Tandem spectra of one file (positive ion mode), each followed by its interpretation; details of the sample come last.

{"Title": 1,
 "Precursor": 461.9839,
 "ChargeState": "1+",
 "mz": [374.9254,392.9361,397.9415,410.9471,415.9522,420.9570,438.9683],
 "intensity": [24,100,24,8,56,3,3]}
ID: Reads as inorganic or metal-containing ion. It comes off at 6.7 min.

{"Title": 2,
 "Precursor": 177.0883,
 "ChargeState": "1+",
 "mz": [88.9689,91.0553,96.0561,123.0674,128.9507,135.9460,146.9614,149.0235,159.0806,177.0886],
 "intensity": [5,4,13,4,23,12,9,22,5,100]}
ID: Fragments with one fitting formula: 96.0561 C4H6N3+. It comes off at 5.8 min.

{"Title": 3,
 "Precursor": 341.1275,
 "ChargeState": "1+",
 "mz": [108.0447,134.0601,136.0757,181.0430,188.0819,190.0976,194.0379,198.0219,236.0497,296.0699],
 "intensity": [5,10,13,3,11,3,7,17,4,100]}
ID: Precursor loses C2H7N to 296.0699. Fragments with one fitting formula: 136.0757 C8H10NO+. Tentative formulas, best first: C14H21N4O4S+ (score 0.32, explains 83%). It comes off at 5.6 min.

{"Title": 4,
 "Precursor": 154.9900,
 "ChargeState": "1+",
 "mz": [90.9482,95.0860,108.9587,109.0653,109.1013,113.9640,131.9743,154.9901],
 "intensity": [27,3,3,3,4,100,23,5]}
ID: Reads as iron adduct ion (FeC4H7N2O+). It comes off at 6.9 min.

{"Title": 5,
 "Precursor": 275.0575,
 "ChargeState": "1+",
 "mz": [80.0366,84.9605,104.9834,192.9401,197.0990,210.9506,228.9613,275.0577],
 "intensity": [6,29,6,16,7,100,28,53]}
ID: Reads as inorganic or metal-containing ion. It comes off at 6.9 min.

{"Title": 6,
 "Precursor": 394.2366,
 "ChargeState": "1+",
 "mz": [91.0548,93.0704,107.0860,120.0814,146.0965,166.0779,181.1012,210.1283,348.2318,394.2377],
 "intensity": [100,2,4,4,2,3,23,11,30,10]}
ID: Precursor loses CH2O2 to 348.2318. Tentative formulas, best first: C25H32NO3+ (score 0.75, explains 92%); C17H36N3O5S+ (score 0.08, explains 89%). Top candidate: [M+H]+ of C25H31NO3. Assuming C25H32NO3+: fragments: 348.2318 C24H30NO+, 210.1283 C15H16N+, 181.1012 C14H13+, 120.0814 C8H10N+, 91.0548 C7H7+. It comes off at 7.6 min.

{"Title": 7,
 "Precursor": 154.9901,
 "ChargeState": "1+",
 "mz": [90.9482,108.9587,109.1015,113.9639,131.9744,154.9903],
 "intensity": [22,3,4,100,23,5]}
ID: Reads as iron adduct ion (FeC4H7N2O+). It comes off at 7.6 min.

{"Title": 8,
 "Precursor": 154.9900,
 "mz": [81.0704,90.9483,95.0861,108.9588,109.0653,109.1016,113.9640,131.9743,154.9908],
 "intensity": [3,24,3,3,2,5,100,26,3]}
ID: Reads as iron adduct ion (FeC4H7N2O+). It comes off at 6.5 min.

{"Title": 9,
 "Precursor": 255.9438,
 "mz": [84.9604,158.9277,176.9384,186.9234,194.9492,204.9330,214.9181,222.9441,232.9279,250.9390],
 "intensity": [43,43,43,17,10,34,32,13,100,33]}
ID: Reads as inorganic or metal-containing ion. It comes off at 7.0 min.

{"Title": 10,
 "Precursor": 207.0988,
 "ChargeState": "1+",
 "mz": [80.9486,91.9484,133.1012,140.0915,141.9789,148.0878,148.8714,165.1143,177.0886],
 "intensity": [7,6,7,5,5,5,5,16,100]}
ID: Precursor loses CH2O to 177.0886. It comes off at 5.9 min.

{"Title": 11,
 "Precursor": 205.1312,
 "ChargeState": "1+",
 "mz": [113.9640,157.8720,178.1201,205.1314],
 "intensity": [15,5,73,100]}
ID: C10H18N2NaO+; most likely C10H18N2O as [M+Na]+. No structure assigned. This ion alone may not settle the call. It comes off at 5.7 min.
Peak assignments: 205.1314: C10H18N2NaO+ (precursor); 178.1201: C9H17NNaO+ loss of HCN

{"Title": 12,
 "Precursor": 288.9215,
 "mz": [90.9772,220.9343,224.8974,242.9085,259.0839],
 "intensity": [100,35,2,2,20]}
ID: Reads as inorganic or metal-containing ion. A better scan would help confirm this. It comes off at 6.6 min.

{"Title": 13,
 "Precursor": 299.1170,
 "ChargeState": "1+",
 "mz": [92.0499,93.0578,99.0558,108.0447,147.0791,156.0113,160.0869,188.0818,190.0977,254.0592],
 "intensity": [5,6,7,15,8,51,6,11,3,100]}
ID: Precursor loses C2H7N to 254.0592. Tentative formulas, best first: C12H19N4O3S+ (score 0.75, explains 100%). Top candidate: [M+H]+ of C12H18N4O3S. Assuming C12H19N4O3S+: fragment formulas: 254.0592 C10H12N3O3S+, 188.0818 C10H10N3O+, 160.0869 C9H10N3+, 156.0113 C6H6NO2S+, 108.0447 C6H6NO+, 99.0558 C4H7N2O+, 92.0499 C6H6N+. It comes off at 5.1 min.

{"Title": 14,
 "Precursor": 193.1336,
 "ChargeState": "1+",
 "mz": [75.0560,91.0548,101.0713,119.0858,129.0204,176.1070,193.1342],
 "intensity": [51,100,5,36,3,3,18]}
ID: [M+H]+ of C11H16N2O; best candidate, uncertain: 1-methyl-1-(1-phenylpropan-2-yl)urea, CC(Cc1ccccc1)N(C)C(N)=O. Likely class: Benzene and substituted derivatives. It comes off at 5.9 min.
Structure candidates for C11H16N2O [M+H]+, most likely first: 1-methyl-1-(1-phenylpropan-2-yl)urea, CC(Cc1ccccc1)N(C)C(N)=O: 0.64; not listed: 0.36
Peak assignments: 193.1342: C11H17N2O+ (precursor); 119.0858: C9H11+ loss of C2H6N2O; 101.0713: C4H9N2O+ loss of C7H8; 91.0548: C7H7+ loss of C4H10N2O; 75.0560: C2H7N2O+ loss of C9H10

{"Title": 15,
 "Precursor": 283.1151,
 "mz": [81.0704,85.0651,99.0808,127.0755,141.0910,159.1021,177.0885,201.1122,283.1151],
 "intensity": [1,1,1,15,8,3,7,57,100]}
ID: Tentative composition C12H20NaO6+. It comes off at 6.9 min.
Structure candidates for C12H20O6 [M+Na]+, most likely first: COC1(C)CC(OC(C)=O)OC(C)C1OC(C)=O: 0.10; 2,2-bis(acetyloxymethyl)butyl acetate, CCC(COC(C)=O)(COC(C)=O)COC(C)=O: 0.07; not listed: 0.83
Peak assignments: 283.1151: C12H20NaO6+ (precursor); 201.1122: C10H17O4+ loss of C2H3NaO2; 177.0885: C9H14NaO2+ loss of C3H6O4; 159.1021: C8H15O3+ loss of C4H5NaO3; 141.0910: C8H13O2+ loss of C4H7NaO4; 127.0755: C7H11O2+ loss of C5H9NaO4

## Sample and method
Instrument: Q Exactive
Study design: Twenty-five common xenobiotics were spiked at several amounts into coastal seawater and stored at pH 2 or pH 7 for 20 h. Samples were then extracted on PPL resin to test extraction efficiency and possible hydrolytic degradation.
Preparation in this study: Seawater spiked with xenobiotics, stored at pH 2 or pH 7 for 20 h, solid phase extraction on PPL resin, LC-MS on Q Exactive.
Run details: material: 25 xenobiotic standards; run type: standard
Project: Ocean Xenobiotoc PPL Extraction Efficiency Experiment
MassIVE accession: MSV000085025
